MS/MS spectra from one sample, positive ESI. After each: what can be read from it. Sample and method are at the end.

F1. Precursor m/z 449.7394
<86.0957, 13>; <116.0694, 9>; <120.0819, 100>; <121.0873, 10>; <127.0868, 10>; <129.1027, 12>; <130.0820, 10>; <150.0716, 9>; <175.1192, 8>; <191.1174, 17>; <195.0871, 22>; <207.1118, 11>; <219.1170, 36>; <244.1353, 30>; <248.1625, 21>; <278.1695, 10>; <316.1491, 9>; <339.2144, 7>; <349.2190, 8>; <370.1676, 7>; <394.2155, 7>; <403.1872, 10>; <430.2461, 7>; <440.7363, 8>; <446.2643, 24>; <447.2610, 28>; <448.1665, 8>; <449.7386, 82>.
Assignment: Low-mass fragments fit 116.0694 C5H10NO2+, 86.0957 C5H12N+. Formula: undetermined. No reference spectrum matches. tR 152 s.

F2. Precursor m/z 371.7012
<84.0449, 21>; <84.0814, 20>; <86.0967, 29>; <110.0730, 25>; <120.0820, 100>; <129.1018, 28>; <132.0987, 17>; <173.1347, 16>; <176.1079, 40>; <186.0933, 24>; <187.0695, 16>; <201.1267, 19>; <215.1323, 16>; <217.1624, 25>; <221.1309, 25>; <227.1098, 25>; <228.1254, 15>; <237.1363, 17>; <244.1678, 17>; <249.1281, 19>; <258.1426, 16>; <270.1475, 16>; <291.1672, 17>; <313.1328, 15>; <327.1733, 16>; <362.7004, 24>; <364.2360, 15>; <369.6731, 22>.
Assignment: Low-mass fragments fit 86.0967 C5H12N+, 84.0814 C5H10N+, 84.0449 C4H6NO+. Possible markers: 86.0967 (leucine or isoleucine immonium), 84.0814 (lysine or pipecolate immonium), 84.0449 (glutamate or glutamine fragment). Formula: undetermined. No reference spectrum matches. tR 138 s.

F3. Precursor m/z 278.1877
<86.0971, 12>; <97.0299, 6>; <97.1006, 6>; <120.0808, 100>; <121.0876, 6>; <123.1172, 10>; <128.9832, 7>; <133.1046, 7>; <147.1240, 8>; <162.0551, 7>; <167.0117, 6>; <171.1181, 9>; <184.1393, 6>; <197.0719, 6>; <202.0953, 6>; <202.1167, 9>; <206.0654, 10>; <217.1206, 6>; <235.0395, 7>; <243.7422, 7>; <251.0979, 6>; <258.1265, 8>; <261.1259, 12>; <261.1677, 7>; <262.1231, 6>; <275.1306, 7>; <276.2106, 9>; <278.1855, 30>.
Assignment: Low-mass fragments fit 123.1172 C9H15+, 97.1006 C7H13+, 97.0299 C5H5O2+, 86.0971 C5H12N+. Tentative formulas, best first: C20H24N+, score 0.28. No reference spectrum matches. tR 156 s.

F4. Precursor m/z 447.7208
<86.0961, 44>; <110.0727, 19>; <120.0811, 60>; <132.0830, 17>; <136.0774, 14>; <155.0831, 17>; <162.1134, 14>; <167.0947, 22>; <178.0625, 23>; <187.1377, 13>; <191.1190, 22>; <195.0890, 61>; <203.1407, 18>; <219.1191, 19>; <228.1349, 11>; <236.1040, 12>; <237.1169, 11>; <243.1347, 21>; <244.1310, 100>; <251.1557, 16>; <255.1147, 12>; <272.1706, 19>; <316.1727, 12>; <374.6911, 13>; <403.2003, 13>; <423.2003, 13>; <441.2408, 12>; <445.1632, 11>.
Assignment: Low-mass fragments fit 120.0811 C8H10N+, 86.0961 C5H12N+. Possible markers: 120.0811 (phenylalanine immonium), 86.0961 (leucine or isoleucine immonium). Formula: undetermined. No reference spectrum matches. tR 150 s.

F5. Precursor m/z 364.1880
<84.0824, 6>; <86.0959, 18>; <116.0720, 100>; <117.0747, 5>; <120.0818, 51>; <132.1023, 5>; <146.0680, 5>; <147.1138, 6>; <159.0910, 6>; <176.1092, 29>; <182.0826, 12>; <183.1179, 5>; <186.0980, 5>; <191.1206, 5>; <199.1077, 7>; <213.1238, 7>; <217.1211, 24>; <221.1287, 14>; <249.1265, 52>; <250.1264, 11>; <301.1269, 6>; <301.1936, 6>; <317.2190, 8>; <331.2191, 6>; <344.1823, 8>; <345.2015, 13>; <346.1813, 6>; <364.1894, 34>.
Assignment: Ion formula probably C18H26N3O5+. A better scan would help confirm this. tR 130 s.
Peak assignments: 364.1894 = C18H26N3O5+ (precursor); 221.1287 = C12H17N2O2+; 217.1211 = C14H17O2+; 213.1238 = C10H17N2O3+; 199.1077 = C9H15N2O3+; 183.1179 = C14H15+; 182.0826 = C9H12NO3+; 159.0910 = C10H11N2+; 147.1138 = C6H15N2O2+; 132.1023 = C6H14NO2+; 120.0818 = C8H10N+; 116.0720 = C5H10NO2+; 86.0959 = C5H12N+; 84.0824 = C5H10N+
Ranked candidates for C18H25N3O5 [M+H]+: Thr-Phe-Pro, CC(O)C(N)C(=O)NC(Cc1ccccc1)C(=O)N1CCCC1C(=O)O, p=10%; Thr-Pro-Phe, CC(O)C(N)C(=O)N1CCCC1C(=O)NC(Cc1ccccc1)C(=O)O, p=7%; CNC(CO)C(=O)NC(Cc1ccccc1)C(=O)N1CCCC1C(=O)O (in silico), p=3%; none of these, p=80%

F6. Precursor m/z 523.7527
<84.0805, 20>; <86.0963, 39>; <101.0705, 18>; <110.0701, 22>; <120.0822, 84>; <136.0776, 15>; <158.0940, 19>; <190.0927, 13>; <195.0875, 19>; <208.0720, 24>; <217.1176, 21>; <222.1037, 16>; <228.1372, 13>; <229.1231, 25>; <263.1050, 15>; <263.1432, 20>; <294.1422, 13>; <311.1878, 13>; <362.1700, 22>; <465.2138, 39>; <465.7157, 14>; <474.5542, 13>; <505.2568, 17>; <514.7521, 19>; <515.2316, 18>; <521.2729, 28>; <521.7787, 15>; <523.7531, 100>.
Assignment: Low-mass fragments fit 101.0705 C4H9N2O+, 86.0963 C5H12N+, 84.0805 C5H10N+. Possible markers: 86.0963 (leucine or isoleucine immonium), 84.0805 (lysine or pipecolate immonium). Formula: undetermined. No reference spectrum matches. tR 142 s.

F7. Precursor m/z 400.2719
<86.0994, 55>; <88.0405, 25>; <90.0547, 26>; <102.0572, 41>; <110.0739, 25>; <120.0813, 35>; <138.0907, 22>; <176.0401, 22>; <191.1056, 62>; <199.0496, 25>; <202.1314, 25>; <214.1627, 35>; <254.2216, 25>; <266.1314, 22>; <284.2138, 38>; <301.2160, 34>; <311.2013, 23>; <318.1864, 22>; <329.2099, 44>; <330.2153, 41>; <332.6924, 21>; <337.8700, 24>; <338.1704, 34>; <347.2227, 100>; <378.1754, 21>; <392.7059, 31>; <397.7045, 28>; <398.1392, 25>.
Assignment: Low-mass fragments fit 120.0813 C8H10N+, 90.0547 C3H8NO2+, 88.0405 C3H6NO2+. Possible markers: 120.0813 (phenylalanine immonium). Formula: undetermined. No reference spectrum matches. tR 139 s.

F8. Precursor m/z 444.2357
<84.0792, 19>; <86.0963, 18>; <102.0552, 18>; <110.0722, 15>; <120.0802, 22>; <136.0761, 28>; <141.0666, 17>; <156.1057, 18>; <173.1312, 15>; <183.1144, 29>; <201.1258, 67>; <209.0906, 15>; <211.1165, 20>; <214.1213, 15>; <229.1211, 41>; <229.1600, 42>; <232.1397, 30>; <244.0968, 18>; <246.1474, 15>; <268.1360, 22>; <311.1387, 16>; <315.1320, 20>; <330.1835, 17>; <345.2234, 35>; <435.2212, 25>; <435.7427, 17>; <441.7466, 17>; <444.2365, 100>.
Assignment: Low-mass fragments fit 102.0552 C4H8NO2+, 86.0963 C5H12N+, 84.0792 C5H10N+. Possible markers: 86.0963 (leucine or isoleucine immonium), 84.0792 (lysine or pipecolate immonium). Formula: undetermined. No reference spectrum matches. tR 125 s.

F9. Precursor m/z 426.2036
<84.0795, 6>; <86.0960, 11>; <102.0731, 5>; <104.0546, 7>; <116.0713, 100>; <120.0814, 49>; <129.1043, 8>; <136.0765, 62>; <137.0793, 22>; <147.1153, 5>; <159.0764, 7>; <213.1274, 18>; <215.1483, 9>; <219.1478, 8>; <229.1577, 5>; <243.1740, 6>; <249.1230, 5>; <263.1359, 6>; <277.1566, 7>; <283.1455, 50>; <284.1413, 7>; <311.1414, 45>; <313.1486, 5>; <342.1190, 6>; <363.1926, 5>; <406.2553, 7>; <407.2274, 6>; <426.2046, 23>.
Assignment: C23H28N3O5+; most likely C23H27N3O5 as [M+H]+. No structure assigned. Class: Carboxylic acids and derivatives. tR 157 s.
Peak assignments: 426.2046 = C23H28N3O5+ (precursor); 249.1230 = C13H17N2O3+; 243.1740 = C17H23O+; 229.1577 = C16H21O+; 219.1478 = C13H19N2O+; 213.1274 = C15H17O+; 159.0764 = C6H11N2O3+; 147.1153 = C11H15+; 136.0765 = C8H10NO+; 120.0814 = C8H10N+; 116.0713 = C5H10NO2+; 86.0960 = C5H12N+; 84.0795 = C5H10N+
Ranked candidates for C23H27N3O5 [M+H]+: Tyr-Phe-Pro, NC(Cc1ccc(O)cc1)C(=O)NC(Cc1ccccc1)C(=O)N1CCCC1C(=O)O, p=20%; Phe-Tyr-Pro, NC(Cc1ccccc1)C(=O)NC(Cc1ccc(O)cc1)C(=O)N1CCCC1C(=O)O, p=20%; NC(Cc1ccccc1)C(=O)NC(Cc1ccccc1O)C(=O)N1CCCC1C(=O)O (in silico), p=3%; NC(Cc1ccccc1)C(=O)NC(Cc1cccc(O)c1)C(=O)N1CCCC1C(=O)O (in silico), p=3%; none of these, p=54%

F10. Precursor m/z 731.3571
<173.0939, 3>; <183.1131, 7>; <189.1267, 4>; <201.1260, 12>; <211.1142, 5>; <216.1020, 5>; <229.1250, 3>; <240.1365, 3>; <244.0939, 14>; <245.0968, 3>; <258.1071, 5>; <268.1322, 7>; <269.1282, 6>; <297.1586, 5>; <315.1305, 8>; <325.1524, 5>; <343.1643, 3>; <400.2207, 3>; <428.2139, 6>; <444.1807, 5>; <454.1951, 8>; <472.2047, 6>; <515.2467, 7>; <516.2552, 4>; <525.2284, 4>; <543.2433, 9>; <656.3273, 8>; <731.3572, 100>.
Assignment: C30H51N8O13+; most likely C30H50N8O13 as [M+H]+. No structure assigned. Class: Polypeptides. tR 134 s.
Peak assignments: 731.3572 = C30H51N8O13+ (precursor); 656.3273 = C28H46N7O11+ (loss of C2H5NO2); 216.1020 = C13H14NO2+; 189.1267 = C13H17O+; 183.1131 = C9H15N2O2+

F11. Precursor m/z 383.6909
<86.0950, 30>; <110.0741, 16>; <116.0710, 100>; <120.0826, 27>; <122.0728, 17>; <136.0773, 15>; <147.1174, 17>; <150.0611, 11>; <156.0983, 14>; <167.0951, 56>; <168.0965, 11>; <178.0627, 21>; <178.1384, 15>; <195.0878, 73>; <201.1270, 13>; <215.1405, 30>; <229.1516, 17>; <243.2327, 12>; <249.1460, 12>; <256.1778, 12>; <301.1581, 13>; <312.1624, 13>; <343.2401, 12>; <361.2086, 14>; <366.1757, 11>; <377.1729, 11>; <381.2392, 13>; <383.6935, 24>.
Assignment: Low-mass fragments fit 147.1174 C11H15+, 116.0710 C5H10NO2+, 86.0950 C5H12N+. Possible markers: 86.0950 (leucine or isoleucine immonium). Formula: undetermined. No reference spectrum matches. tR 151 s.

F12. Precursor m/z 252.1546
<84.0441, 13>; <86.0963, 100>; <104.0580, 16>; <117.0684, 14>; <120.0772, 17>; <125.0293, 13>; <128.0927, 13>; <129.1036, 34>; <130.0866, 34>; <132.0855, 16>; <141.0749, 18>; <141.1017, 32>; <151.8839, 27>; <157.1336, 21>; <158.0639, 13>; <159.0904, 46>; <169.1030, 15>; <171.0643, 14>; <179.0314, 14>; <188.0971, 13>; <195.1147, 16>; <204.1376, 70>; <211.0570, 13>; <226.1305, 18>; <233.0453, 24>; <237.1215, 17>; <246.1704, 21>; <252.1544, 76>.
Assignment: Low-mass fragments fit 129.1036 C6H13N2O+, 86.0963 C5H12N+. Possible markers: 86.0963 (leucine or isoleucine immonium). Formula: undetermined. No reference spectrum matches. tR 129 s.

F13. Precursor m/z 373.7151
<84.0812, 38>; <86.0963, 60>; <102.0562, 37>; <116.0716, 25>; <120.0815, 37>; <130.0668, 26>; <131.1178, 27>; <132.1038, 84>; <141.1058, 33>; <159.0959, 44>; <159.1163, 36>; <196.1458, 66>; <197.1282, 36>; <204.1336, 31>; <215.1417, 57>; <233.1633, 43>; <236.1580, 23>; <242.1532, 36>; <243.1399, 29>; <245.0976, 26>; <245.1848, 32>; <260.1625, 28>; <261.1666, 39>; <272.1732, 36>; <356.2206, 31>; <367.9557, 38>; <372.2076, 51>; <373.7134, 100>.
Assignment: Low-mass fragments fit 116.0716 C5H10NO2+, 102.0562 C4H8NO2+, 86.0963 C5H12N+, 84.0812 C5H10N+. Possible markers: 86.0963 (leucine or isoleucine immonium), 84.0812 (lysine or pipecolate immonium). Formula: undetermined. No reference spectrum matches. tR 155 s.

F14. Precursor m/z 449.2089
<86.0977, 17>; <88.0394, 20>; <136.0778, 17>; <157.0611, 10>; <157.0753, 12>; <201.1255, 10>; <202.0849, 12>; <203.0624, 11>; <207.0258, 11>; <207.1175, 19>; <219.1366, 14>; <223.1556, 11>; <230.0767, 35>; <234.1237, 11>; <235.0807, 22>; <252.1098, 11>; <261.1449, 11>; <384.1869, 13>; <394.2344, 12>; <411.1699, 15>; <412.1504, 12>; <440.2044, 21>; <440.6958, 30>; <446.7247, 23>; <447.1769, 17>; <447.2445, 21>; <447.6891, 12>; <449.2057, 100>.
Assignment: Low-mass fragments fit 88.0394 C3H6NO2+, 86.0977 C5H12N+. Possible markers: 86.0977 (leucine or isoleucine immonium). Formula: undetermined. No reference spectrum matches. tR 130 s.

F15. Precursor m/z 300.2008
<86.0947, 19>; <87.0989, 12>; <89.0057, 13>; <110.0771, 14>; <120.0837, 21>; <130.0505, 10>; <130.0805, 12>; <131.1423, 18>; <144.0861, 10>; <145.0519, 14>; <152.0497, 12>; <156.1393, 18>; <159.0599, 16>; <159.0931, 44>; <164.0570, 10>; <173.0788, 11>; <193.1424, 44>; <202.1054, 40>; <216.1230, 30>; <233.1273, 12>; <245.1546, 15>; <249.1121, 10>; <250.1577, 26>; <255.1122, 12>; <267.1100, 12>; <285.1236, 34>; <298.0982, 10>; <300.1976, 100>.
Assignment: Low-mass fragments fit 131.1423 C8H19O+, 86.0947 C5H12N+. Possible markers: 86.0947 (leucine or isoleucine immonium). Formula: undetermined. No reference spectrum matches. tR 145 s.

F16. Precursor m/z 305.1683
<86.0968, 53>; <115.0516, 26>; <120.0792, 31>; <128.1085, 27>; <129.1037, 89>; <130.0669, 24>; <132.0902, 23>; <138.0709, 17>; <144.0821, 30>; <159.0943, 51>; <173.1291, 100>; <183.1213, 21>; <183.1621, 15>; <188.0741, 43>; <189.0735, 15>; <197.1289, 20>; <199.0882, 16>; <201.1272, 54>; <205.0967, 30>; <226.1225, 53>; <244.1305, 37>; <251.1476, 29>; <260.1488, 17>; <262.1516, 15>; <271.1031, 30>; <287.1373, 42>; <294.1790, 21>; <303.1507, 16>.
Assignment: Losses from the precursor: CH3NO to 260.1488. Low-mass fragments fit 129.1037 C6H13N2O+, 128.1085 C7H14NO+, 86.0968 C5H12N+. Possible markers: 86.0968 (leucine or isoleucine immonium). Formula: undetermined. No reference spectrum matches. tR 140 s.

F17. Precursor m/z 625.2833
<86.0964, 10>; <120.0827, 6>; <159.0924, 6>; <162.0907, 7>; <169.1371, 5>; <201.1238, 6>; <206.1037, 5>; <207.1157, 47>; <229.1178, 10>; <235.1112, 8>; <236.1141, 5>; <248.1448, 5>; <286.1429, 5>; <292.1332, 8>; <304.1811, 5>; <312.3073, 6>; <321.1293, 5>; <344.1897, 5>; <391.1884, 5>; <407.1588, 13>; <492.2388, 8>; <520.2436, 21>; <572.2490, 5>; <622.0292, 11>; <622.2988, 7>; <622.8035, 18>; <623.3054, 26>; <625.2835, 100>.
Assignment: Low-mass fragments fit 86.0964 C5H12N+. Possible markers: 86.0964 (leucine or isoleucine immonium). Formula: undetermined. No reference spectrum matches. tR 158 s.

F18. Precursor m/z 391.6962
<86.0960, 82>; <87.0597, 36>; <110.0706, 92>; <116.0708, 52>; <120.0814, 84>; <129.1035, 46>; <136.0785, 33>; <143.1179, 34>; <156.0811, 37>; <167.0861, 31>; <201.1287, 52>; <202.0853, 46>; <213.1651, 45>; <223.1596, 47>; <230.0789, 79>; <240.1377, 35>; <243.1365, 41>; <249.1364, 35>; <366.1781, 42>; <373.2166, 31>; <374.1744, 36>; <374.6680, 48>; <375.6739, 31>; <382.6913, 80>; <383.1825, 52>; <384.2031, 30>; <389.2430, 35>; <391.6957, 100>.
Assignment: Losses from the precursor: NH3 to 374.6680. Low-mass fragments fit 156.0811 C11H10N+, 129.1035 C6H13N2O+, 116.0708 C5H10NO2+, 86.0960 C5H12N+. Possible markers: 86.0960 (leucine or isoleucine immonium). Formula: undetermined. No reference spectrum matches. tR 136 s.

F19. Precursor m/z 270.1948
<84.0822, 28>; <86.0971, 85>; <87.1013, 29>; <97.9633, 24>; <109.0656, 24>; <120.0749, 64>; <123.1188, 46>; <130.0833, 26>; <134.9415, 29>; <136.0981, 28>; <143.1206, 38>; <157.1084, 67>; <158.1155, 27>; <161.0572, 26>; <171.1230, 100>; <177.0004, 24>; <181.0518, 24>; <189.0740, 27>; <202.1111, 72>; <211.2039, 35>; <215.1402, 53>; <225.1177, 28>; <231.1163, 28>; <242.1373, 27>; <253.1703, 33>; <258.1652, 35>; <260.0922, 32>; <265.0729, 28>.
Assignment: Losses from the precursor: NH3 to 253.1703. Low-mass fragments fit 86.0971 C5H12N+, 84.0822 C5H10N+. Possible markers: 86.0971 (leucine or isoleucine immonium), 84.0822 (lysine or pipecolate immonium). Formula: undetermined. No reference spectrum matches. tR 136 s.

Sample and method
Organism: Mus musculus
MS platform: maXis
Sample: material: feces; antibiotics: none; strain: C57Bl/6; method: reverse phase C18, ESI positive, maXis Impact HD; time: 11 months; genotype: Cd8a knockout; extract: ethanol-water (9:1); treatment: high-fat diet; health: NASH, HCC, CD8KO
Project: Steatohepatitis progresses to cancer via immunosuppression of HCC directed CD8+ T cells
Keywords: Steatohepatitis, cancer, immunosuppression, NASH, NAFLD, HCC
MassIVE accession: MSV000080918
